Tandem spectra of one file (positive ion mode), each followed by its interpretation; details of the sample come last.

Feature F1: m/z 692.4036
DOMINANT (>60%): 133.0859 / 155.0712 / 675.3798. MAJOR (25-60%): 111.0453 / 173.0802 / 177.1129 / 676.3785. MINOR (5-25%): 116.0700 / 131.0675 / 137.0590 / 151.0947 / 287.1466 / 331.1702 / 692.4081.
Precursor loses NH3 to 675.3798. The ion is C30H62NO16+. This scan alone may not settle the call. Retention 241 s.

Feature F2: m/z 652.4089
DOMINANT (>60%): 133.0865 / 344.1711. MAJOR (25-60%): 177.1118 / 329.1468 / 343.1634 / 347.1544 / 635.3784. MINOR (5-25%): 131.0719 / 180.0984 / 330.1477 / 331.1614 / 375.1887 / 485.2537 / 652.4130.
Fragment formulas: 344.1711 C16H26NO7+, 133.0865 C6H13O3+. Best ion formula, uncertain: C28H62NO15+. Likely class: Organooxygen compounds. Retention 244 s.

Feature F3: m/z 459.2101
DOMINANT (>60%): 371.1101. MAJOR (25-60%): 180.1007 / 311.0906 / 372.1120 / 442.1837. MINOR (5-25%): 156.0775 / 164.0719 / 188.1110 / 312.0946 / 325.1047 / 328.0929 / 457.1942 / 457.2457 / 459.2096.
Precursor loses NH3 to 442.1837. Retention 245 s.

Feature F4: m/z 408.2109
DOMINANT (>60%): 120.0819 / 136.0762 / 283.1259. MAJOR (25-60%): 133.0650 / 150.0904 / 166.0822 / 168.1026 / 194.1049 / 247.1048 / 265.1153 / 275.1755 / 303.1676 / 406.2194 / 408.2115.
Best ion formula, uncertain: C20H30N3O6+. This scan alone may not settle the call. Retention 238 s.
Ranked candidates for C20H29N3O6 [M+H]+: Glu-Ile-Phe, CCC(C)C(NC(=O)C(N)CCC(=O)O)C(=O)NC(Cc1ccccc1)C(=O)O, p=10%; Glu-Leu-Phe, CC(C)CC(NC(=O)C(N)CCC(=O)O)C(=O)NC(Cc1ccccc1)C(=O)O, p=4%; other, p=86%

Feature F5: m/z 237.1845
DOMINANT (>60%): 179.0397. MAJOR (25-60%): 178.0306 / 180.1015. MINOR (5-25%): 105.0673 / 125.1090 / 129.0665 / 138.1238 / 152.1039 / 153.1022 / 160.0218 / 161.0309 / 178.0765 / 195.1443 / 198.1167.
Best ion formula, uncertain: C15H25O2+. Much of the strong signal is not assigned to this ion. Retention 244 s.

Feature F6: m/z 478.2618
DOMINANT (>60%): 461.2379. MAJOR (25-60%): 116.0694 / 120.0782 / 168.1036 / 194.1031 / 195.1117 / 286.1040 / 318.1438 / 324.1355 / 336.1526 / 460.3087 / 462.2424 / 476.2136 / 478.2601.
Precursor loses NH3 to 461.2379. By mass alone: 116.0694 C5H10NO2+. Retention 240 s.

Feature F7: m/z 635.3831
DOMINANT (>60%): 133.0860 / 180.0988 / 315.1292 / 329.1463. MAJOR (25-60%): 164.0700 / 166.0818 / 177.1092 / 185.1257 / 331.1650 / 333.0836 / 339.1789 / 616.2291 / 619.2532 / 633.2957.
Best ion formula, uncertain: C28H59O15+. This scan alone may not settle the call. Much of the strong signal is not assigned to this ion. Retention 243 s.

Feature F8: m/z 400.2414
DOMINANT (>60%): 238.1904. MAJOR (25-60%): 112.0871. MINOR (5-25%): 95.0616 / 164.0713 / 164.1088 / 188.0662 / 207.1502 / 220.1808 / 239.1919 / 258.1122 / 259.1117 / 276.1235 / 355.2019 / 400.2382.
Precursor loses C6H10O5 to 238.1904, C6H12O6 to 220.1808. By mass alone: 95.0616 C5H7N2+. Retention 241 s.

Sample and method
Species: Homo sapiens
Instrument: maXis
Material: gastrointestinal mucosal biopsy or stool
Method: aqueous extract, maXis
Study: Human dataset
